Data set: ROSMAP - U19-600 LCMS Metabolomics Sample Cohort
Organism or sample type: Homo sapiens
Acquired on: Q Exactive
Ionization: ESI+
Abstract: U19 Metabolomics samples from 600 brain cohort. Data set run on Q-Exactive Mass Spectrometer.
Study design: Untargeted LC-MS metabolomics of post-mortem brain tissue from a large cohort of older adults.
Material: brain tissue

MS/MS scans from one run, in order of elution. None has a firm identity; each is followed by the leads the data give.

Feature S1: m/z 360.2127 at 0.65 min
Ion at 86.0970, int. 100 "C5H12N+"
Ion at 185.1647, int. 45 "C10H21N2O+"
Ion at 129.1025, int. 31 "C6H13N2O+"
Ion at 72.0814, int. 27 "C4H10N+"
Ion at 84.0814, int. 25 "C5H10N+"
Ion at 70.0658, int. 18 "C4H8N+"
Ion at 213.1598, int. 17 "C11H21N2O2+"
Ion at 88.0399, int. 14 "C3H6NO2+"
Ion at 148.0604, int. 14 "C5H10NO4+"
Ion at 247.1297, int. 9 "C10H19N2O5+"
Ion at 201.1236, int. 9 "C9H17N2O3+"
Ion at 230.0774, int. 8 "C8H12N3O5+"
Ion at 87.1003, int. 7
Ion at 183.1492, int. 7 "C10H19N2O+"
Ion at 120.0810, int. 7 "C8H10N+"
Ion at 132.0768, int. 6 "C4H10N3O2+"
Ion at 340.3343, int. 6
Ion at 183.0488, int. 6
[M+H]+ of C16H29N3O6; a weak lead is Leu-Val-Glu, CC(C)CC(N)C(=O)NC(C(=O)NC(CCC(=O)O)C(=O)O)C(C)C or something close to it. Class: Polypeptides. (p = 0.51).
Structure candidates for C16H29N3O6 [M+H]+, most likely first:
Val-Ile-Glu, CCC(C)C(NC(=O)C(N)C(C)C)C(=O)NC(CCC(=O)O)C(=O)O (0.06)
Leu-Val-Glu, CC(C)CC(N)C(=O)NC(C(=O)NC(CCC(=O)O)C(=O)O)C(C)C (0.04)
Ile-Val-Glu, CCC(C)C(N)C(=O)NC(C(=O)NC(CCC(=O)O)C(=O)O)C(C)C (0.04)
not listed (0.86)

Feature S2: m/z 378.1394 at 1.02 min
Ion at 199.0602, int. 100 "C9H11O5+"
Ion at 155.0702, int. 70 "C8H11O3+"
Ion at 140.0469, int. 50 "C7H8O3+•"
Ion at 201.1237, int. 24
Ion at 150.0582, int. 18
Ion at 70.0659, int. 16
Ion at 86.0969, int. 14
Ion at 200.0638, int. 13
Ion at 123.0443, int. 12 "C7H7O2+"
Ion at 95.0496, int. 10 "C6H7O+"
Ion at 346.8515, int. 9
Ion at 104.0532, int. 9
Ion at 305.0122, int. 8
Ion at 85.0290, int. 8 "C4H5O2+"
Ion at 181.0495, int. 8 "C9H9O4+"
Ion at 112.9382, int. 8
Likely Glucosyringic acid, COc1cc(C(=O)O)cc(OC)c1OC1OC(CO)C(O)C(O)C1O or a close isomer (C15H20O10, [M+NH4]+). Class: Tannins. (p = 0.88).
Structure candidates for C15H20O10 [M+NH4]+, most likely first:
Benzoic acid + 1O, 2MeO, O-Hex, COc1cc(C(=O)OC2OC(CO)C(O)C(O)C2O)cc(OC)c1O (0.16)
Glucosyringic acid, COc1cc(C(=O)O)cc(OC)c1OC1OC(CO)C(O)C(O)C1O (0.09)
not listed (0.75)

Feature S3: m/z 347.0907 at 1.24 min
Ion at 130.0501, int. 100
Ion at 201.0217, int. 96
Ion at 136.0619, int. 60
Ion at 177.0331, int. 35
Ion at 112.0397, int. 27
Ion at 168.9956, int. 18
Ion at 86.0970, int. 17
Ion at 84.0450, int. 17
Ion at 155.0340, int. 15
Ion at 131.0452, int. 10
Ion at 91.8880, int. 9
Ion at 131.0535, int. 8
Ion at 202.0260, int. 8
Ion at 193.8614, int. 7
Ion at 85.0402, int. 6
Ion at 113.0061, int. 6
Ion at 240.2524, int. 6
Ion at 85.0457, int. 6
By mass alone: 155.0340 C7H7O4+, 136.0619 C5H6N5+, 130.0501 C5H8NO3+, 112.0397 C5H6NO2+, 86.0970 C5H12N+, 85.0402 C3H5N2O+, 84.0450 C4H6NO+. Often a marker: 136.0619 (protonated adenine), 86.0970 (leucine or isoleucine immonium), 84.0450 (glutamate or glutamine fragment); isomers are possible.
